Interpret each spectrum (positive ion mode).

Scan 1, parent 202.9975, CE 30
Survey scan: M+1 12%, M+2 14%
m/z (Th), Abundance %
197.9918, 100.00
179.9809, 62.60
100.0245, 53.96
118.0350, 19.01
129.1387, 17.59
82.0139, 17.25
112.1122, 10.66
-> Reads as magnesium adduct ion (MgC4H7N2O4S+). Estimated probability 0.50. Observed at 602 s.

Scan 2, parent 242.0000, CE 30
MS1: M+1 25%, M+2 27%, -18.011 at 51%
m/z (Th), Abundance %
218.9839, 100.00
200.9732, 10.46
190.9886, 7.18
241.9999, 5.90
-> Likely inorganic or metal-containing ion. Estimated probability 0.80. Observed at 602 s.

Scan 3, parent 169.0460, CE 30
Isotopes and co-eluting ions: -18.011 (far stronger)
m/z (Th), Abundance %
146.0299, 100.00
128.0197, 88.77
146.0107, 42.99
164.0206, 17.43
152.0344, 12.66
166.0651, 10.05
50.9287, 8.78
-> Reads as magnesium adduct ion (MgC5H9N2O3+). Estimated probability 0.69. Observed at 602 s.

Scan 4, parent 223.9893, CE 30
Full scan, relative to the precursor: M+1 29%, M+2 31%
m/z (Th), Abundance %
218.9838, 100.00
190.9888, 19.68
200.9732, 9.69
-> Likely metal adduct ion. Estimated probability 0.58. Observed at 602 s.

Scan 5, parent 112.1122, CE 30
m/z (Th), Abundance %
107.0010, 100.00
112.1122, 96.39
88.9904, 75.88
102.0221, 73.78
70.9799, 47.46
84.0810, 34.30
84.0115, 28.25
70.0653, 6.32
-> Ion formula C7H14N+; adduct and structure open. A better scan would help confirm this. Much of the strong signal is not assigned to this ion. The spectrum may be mixed. Observed at 603 s.

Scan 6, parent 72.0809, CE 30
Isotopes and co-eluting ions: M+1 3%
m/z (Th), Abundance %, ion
72.0809, 100.00, C4H10N+ precursor
55.0546, 4.57, C4H7+ (loss of NH3)
57.0577, 1.42, 
-> Ion formula C4H10N+; adduct and structure open. May be an in-source fragment. Estimated probability 1.00. Observed at 603 s.

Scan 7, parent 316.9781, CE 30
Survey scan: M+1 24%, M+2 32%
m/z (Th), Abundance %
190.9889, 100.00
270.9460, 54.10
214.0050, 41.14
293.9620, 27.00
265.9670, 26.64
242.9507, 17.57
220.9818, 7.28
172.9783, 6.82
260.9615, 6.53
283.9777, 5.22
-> Likely inorganic or metal-containing ion. Estimated probability 0.80. Observed at 603 s.

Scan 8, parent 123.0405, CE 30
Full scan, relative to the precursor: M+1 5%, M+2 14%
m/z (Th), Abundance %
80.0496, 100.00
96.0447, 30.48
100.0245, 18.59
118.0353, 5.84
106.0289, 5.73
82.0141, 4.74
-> Reads as magnesium adduct ion (MgC4H7N2O+). A better scan would help confirm this. Estimated probability 0.73. Observed at 604 s.

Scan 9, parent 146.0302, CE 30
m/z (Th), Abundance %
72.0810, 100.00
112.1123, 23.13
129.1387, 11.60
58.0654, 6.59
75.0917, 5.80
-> Formula: undetermined. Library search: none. The spectrum may be mixed. Observed at 604 s.

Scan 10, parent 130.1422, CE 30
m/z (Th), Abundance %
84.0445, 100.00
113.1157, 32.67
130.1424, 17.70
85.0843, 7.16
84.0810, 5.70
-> Ion formula C7H17N2+; adduct and structure open. What was isolated is the M+1 isotope of that ion. The spectrum may be mixed. Observed at 605 s.

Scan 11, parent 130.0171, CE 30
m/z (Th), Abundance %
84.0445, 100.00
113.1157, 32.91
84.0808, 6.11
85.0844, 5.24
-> Formula: undetermined. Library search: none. The spectrum may be mixed. Observed at 605 s.

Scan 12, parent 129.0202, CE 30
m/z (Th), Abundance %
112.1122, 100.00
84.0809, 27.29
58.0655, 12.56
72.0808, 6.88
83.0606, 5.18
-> Formula: undetermined. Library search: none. The spectrum may be mixed. Observed at 605 s.

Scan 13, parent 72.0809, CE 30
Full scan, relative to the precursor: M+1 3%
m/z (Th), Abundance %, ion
72.0809, 100.00, C4H10N+ precursor
55.0546, 4.35, C4H7+ (loss of NH3)
57.0577, 1.41, 
-> Ion formula C4H10N+; adduct and structure open. May be an in-source fragment. Estimated probability 1.00. Observed at 606 s.

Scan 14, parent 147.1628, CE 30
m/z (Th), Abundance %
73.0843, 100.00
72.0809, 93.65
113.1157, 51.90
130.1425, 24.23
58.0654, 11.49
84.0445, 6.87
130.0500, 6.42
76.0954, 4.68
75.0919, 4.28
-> Formula: undetermined. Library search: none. The spectrum may be mixed. Observed at 607 s.

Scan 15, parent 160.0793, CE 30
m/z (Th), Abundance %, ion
72.0809, 100.00, C4H10N+ (loss of C3H4OS)
126.1279, 17.04, 
96.0808, 9.31, C6H10N+ (piece *CCCCCC#N)
160.0791, 8.53, C7H14NOS+ precursor
89.1075, 5.39, 
95.0493, 4.78, C6H7O+ (loss of CH7NS)
143.1544, 4.72, 
-> [M+H]+ of C7H13NOS, probably 6-methylsulfinylhexanenitrile, C[S+]([O-])CCCCCC#N. Estimated probability 0.72. The spectrum may be mixed. Observed at 607 s.
Candidates for C7H13NOS [M+H]+, with the chance of each: 72% 6-methylsulfinylhexanenitrile, C[S+]([O-])CCCCCC#N; 28% something else

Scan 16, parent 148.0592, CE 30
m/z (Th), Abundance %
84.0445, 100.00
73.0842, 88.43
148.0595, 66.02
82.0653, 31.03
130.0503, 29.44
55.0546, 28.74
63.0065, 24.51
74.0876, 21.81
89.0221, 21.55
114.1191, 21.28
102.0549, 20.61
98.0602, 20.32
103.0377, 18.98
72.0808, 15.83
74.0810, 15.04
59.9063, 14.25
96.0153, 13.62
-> Low-mass fragments fit 130.0503 C5H8NO3+, 102.0549 C4H8NO2+, 98.0602 C5H8NO+, 84.0445 C4H6NO+, 82.0653 C5H8N+, 72.0808 C4H10N+. Formula: undetermined. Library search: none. The spectrum may be mixed. Observed at 609 s.

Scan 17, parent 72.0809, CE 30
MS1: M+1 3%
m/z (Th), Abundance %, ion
72.0809, 100.00, C4H10N+ precursor
55.0546, 7.21, C4H7+ (loss of NH3)
57.0576, 2.14, 
-> Ion formula C4H10N+; adduct and structure open. May be an in-source fragment. Estimated probability 1.00. Observed at 610 s.

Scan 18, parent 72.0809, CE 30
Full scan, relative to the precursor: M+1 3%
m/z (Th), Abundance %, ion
72.0809, 100.00, C4H10N+ precursor
55.0546, 8.32, C4H7+ (loss of NH3)
57.0577, 2.71, 
-> Ion formula C4H10N+; adduct and structure open. May be an in-source fragment. Estimated probability 1.00. Observed at 613 s.

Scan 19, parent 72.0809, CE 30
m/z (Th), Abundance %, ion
72.0809, 100.00, C4H10N+ precursor
55.0546, 9.19, C4H7+ (loss of NH3)
57.0577, 2.93, 
-> Ion formula C4H10N+; adduct and structure open. May be an in-source fragment. Estimated probability 1.00. Observed at 617 s.

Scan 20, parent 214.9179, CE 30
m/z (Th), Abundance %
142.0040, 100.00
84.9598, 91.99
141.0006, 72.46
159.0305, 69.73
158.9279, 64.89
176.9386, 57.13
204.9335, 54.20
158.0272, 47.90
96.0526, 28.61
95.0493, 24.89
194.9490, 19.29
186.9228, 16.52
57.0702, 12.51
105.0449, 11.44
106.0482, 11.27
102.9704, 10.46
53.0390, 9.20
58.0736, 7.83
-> Likely inorganic or metal-containing ion. A better scan would help confirm this. Estimated probability 0.78. The spectrum may be mixed. Observed at 619 s.

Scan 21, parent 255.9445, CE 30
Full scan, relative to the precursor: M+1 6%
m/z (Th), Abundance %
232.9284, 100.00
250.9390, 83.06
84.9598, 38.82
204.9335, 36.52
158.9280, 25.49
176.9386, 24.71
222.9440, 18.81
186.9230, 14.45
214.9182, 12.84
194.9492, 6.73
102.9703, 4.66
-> Likely inorganic or metal-containing ion. Estimated probability 0.80. Observed at 619 s.

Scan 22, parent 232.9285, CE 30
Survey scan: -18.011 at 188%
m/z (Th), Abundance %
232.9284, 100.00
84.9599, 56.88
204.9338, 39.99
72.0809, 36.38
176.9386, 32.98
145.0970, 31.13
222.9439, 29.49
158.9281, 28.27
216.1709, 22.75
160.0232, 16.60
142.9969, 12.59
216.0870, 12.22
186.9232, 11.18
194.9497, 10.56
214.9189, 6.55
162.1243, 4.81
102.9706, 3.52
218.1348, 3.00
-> Likely inorganic or metal-containing ion. A better scan would help confirm this. Estimated probability 0.78. Observed at 619 s.

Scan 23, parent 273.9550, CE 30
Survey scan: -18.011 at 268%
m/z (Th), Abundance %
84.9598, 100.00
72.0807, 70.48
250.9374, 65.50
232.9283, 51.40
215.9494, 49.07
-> Likely inorganic or metal-containing ion. Estimated probability 0.80. Observed at 620 s.

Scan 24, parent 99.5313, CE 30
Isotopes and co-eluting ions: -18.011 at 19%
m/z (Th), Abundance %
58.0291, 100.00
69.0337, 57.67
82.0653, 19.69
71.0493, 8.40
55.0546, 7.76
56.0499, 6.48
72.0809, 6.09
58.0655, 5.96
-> Formula: undetermined. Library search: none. Observed at 620 s.

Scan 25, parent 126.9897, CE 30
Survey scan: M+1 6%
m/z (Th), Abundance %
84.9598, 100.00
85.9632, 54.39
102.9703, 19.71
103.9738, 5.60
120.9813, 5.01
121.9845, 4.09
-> Likely inorganic or metal-containing ion. Estimated probability 0.80. Observed at 620 s.

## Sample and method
Organism: Arabidopsis thaliana
MS platform: Thermo Q Exactive HF hybrid Orbitrap
Method: HILIC amide, positive mode
Material: plant tissue
Title: Arabidopsis Nit1 knockout metabolomics
